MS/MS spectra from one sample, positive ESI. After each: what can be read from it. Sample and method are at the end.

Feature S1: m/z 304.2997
81.071;2 [C6H9+] 91.055;47 [C7H7+] 92.059;3 95.086;2 [C7H11+] 107.087;1 109.103;2 121.066;1 123.118;1 133.102;1 159.119;1 212.237;27 213.241;5 217.161;2 219.141;1 241.199;1 245.194;2 247.173;1 259.210;3 269.195;1 287.200;6 288.209;1 304.300;100 [precursor]
ID: [M]+ of C21H38N; probably Benzododecinium, CCCCCCCCCCCC[N+](C)(C)Cc1ccccc1 or a near isomer. Class: Benzene and substituted derivatives. This scan alone may not settle the call. RT = 318 s.
Candidates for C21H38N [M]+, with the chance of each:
  Benzododecinium, CCCCCCCCCCCC[N+](C)(C)Cc1ccccc1, p=44%
  not listed, p=56%

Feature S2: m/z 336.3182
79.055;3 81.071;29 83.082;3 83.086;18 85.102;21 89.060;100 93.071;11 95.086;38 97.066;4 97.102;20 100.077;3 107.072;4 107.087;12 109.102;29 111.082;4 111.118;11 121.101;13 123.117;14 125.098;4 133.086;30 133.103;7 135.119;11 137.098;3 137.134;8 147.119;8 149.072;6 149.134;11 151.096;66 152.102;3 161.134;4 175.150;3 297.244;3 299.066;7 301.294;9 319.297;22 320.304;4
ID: Small ions: 123.117 C9H15+, 121.101 C9H13+, 109.102 C8H13+, 97.102 C7H13+, 95.086 C7H11+, 89.060 C4H9O2+, 85.102 C6H13+, 83.086 C6H11+, 81.071 C6H9+. No confident formula. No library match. RT = 336 s

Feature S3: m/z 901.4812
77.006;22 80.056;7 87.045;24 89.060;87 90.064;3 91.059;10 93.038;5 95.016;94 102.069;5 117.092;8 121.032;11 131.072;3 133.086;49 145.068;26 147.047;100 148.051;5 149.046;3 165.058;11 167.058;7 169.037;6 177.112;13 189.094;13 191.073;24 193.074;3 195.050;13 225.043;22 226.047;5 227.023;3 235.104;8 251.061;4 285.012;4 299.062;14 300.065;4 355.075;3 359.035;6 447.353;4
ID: Small ions: 89.060 C4H9O2+, 87.045 C4H7O2+. No confident formula. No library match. RT = 346 s

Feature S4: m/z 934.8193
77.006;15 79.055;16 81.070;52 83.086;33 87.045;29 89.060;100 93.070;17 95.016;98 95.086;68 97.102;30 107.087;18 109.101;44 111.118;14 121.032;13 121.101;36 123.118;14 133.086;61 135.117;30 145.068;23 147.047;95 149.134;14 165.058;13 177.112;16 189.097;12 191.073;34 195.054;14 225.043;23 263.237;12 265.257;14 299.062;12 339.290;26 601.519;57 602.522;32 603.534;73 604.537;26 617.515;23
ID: Small ions: 135.117 C10H15+, 121.101 C9H13+, 109.101 C8H13+, 97.102 C7H13+, 95.086 C7H11+, 93.070 C7H9+, 89.060 C4H9O2+, 87.045 C4H7O2+, 83.086 C6H11+, 81.070 C6H9+, 79.055 C6H7+. No confident formula. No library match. RT = 348 s

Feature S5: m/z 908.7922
79.055;11 [C6H7+] 81.070;53 [C6H9+] 83.086;29 [C6H11+] 85.102;16 [C6H13+] 87.045;7 [C4H7O2+] 89.060;30 93.070;18 [C7H9+] 95.016;24 95.086;60 [C7H11+] 97.102;21 [C7H13+] 107.086;13 [C8H11+] 109.101;45 [C8H13+] 119.086;7 [C9H11+] 121.101;22 [C9H13+] 123.117;15 [C9H15+] 133.086;16 135.117;17 [C10H15+] 147.047;27 149.132;8 [C11H17+] 191.074;7 239.237;7 245.226;9 263.237;13 [C18H31O+] 265.252;12 313.274;15 [C19H37O3+] 339.289;12 447.344;7 575.503;23 576.507;11 577.518;100 578.522;45 591.497;10 601.518;45 602.522;20 617.512;16 618.516;8
ID: Tentative composition C55H106NO8+. RT = 351 s

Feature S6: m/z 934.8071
77.006;15 79.055;20 [C6H7+] 81.070;97 [C6H9+] 83.086;52 [C6H11+] 87.045;18 [C4H7O2+] 89.060;67 93.070;35 [C7H9+] 95.016;67 95.086;98 [C7H11+] 97.102;42 [C7H13+] 107.086;27 [C8H11+] 109.101;71 [C8H13+] 111.081;11 [C7H11O+] 111.117;18 [C8H15+] 119.086;12 [C9H11+] 121.101;57 [C9H13+] 123.117;18 [C9H15+] 133.086;33 135.117;42 [C10H15+] 137.133;11 [C10H17+] 145.068;18 147.047;64 149.132;20 [C11H17+] 191.073;18 [C14H9N+•] 195.050;11 [C6H11O7+] 225.043;16 245.227;13 [C18H29+] 263.236;15 265.252;27 339.289;36 601.518;85 602.524;42 603.534;100 604.537;47 617.514;28 [C39H69O5+] 618.518;17
ID: Tentative composition C57H108NO8+. RT = 355 s

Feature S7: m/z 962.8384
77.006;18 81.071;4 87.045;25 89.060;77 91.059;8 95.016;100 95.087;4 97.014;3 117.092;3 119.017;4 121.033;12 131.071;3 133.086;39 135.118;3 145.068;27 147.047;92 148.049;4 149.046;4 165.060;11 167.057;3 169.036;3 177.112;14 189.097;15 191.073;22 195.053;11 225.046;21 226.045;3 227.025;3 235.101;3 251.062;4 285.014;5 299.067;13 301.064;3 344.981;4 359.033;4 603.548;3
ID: Small ions: 89.060 C4H9O2+, 87.045 C4H7O2+. No confident formula. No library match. RT = 356 s

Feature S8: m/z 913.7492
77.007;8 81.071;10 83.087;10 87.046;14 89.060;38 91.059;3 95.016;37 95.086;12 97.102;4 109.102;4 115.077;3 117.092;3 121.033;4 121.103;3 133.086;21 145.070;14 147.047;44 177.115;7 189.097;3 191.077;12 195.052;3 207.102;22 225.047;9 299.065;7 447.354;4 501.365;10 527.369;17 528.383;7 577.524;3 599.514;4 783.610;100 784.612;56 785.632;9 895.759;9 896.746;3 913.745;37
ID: Small ions: 95.086 C7H11+, 89.060 C4H9O2+. No confident formula. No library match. RT = 364 s

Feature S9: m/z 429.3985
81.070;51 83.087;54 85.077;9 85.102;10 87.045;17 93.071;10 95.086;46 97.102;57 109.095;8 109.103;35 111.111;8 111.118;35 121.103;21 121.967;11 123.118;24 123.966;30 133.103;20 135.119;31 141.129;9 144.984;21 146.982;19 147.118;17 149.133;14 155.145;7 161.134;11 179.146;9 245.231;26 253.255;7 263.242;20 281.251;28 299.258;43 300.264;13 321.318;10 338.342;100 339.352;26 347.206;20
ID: Small ions: 149.133 C11H17+, 147.118 C11H15+, 97.102 C7H13+, 95.086 C7H11+, 85.077 C4H9N2+, 81.070 C6H9+. No confident formula. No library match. RT = 365 s

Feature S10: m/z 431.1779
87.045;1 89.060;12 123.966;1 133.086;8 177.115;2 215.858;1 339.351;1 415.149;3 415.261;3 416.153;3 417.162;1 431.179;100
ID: Small ions: 89.060 C4H9O2+. Candidate ion formulas, none certain: C17H27N4O9+ 0.13. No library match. RT = 370 s

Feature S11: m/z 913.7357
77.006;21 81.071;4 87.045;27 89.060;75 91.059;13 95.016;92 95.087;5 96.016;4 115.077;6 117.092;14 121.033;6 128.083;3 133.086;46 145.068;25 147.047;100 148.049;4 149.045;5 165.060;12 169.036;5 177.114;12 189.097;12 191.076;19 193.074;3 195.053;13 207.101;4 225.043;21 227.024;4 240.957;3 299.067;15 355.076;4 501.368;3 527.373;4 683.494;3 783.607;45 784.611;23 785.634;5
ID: Small ions: 89.060 C4H9O2+, 87.045 C4H7O2+. No confident formula. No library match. RT = 373 s

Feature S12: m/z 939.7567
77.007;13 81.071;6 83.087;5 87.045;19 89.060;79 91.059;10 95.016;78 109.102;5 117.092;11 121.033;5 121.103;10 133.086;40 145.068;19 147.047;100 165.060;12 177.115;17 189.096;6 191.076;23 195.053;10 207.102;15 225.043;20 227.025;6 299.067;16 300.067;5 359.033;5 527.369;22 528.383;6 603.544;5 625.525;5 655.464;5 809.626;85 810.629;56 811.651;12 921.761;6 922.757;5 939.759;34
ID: Small ions: 117.092 C6H13O2+, 89.060 C4H9O2+, 87.045 C4H7O2+. No confident formula. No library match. RT = 376 s

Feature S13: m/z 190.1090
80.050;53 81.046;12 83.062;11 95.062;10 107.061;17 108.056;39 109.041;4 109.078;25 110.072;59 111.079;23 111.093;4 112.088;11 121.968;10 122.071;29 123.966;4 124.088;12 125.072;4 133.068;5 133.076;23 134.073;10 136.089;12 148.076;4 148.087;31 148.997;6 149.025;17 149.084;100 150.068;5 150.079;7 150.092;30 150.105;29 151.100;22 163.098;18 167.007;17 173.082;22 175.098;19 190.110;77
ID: Ion formula C9H12N5+; adduct and structure open. RT = 377 s

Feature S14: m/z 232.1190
83.061;45 [C4H7N2+ (C7H7N3O lost)] 97.077;2 101.061;2 107.061;16 [C6H7N2+ (C5H7N3O lost)] 108.057;3 109.078;6 110.073;7 111.081;2 112.088;3 122.073;3 124.088;10 [C6H10N3+ (C5H4N2O lost)] 136.088;4 137.084;2 148.087;25 [C8H10N3+ (C3H4N2O lost)] 149.084;6 150.066;100 [C7H8N3O+ (C4H6N2 lost)] 150.104;3 151.072;7 151.100;7 161.084;2 163.099;3 164.095;2 165.011;2 167.009;7 175.100;6 178.112;2 188.096;6 189.116;3 190.111;5 191.132;2 192.126;2 216.126;6
ID: Tentative composition C11H14N5O+. This spectrum alone may not be enough to confirm it. RT = 397 s

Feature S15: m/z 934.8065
79.055;19 [C6H7+] 81.070;86 [C6H9+] 83.086;48 [C6H11+] 89.061;13 91.056;12 93.070;35 [C7H9+] 95.017;13 95.086;95 [C7H11+] 97.102;36 [C7H13+] 107.086;24 [C8H11+] 109.102;66 [C8H13+] 111.117;16 [C8H15+] 119.086;11 [C9H11+] 121.101;53 [C9H13+] 123.118;26 133.103;12 135.117;34 [C10H15+] 137.132;10 [C10H17+] 139.113;13 147.049;13 149.132;19 [C11H17+] 163.148;9 [C12H19+] 245.227;13 [C18H29+] 247.246;9 263.237;17 265.257;23 339.289;35 [C21H39O3+] 340.293;10 447.347;9 [C28H47O4+] 601.519;88 [C39H69O4+] 602.522;35 603.534;100 604.538;45 617.514;37 [C39H69O5+] 618.517;16 883.776;10
ID: Tentative composition C57H108NO8+. RT = 403 s

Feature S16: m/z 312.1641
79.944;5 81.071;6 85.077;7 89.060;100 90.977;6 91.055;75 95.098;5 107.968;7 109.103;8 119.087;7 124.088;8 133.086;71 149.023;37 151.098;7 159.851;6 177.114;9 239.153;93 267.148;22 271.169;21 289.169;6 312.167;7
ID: Small ions: 91.055 C7H7+, 89.060 C4H9O2+, 85.077 C4H9N2+. No confident formula. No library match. RT = 422 s

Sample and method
Source given for the study: environmental samples
Instrument: Q-Exactive
Preparation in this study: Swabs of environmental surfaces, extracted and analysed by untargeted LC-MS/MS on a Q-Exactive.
Material: environmental swab
Setting: human habitat
Dataset: MS Human Habitat Group 2
Tags: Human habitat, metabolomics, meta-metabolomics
